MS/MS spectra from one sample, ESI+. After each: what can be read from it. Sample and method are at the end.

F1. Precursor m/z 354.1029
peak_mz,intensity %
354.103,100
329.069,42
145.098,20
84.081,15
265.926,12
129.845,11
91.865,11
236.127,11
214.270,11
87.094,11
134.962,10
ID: Small ions: 145.098 C6H13N2O2+, 84.081 C5H10N+. Possible markers: 84.081 (lysine or pipecolate immonium). Formula: undetermined. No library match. RT 3.2 min.

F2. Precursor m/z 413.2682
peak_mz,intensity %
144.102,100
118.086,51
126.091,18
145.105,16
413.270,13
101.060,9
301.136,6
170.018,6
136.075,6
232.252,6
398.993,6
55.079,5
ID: Ranked ion formulas (unconfirmed): C18H41N2O6S+ 0.69. The first would be C18H40N2O6S as [M+H]+. If C18H41N2O6S+: main product ions: 144.102 C7H14NO2+, 136.075 C8H10NO+, 126.091 C7H12NO+, 118.086 C5H12NO2+, 101.060 C5H9O2+. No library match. RT 4.6 min.

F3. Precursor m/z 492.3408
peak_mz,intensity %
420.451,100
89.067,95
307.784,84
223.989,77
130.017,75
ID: Composition C25H47N3NaO5+; not identified further. This ion alone may not settle the call. RT 4.5 min.

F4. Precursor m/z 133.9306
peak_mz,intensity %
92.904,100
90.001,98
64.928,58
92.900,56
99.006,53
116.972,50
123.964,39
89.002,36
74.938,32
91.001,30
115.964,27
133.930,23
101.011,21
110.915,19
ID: Likely inorganic or metal-containing ion. Estimated probability 0.80. RT 11.9 min.

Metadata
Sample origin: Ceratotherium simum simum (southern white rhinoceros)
Instrument: Q Exactive
Run details: setting: zoo; health: healthy; method: C18 reverse phase, positive ESI, Q Exactive; material: feces; sex: female; extract: methanol-water (1:1); latitude and longitude as deposited: 32.88 N, 117.23 W
Project: SD Zoo - Rhino fecal samples 2019
Keywords: Rhino, fecal
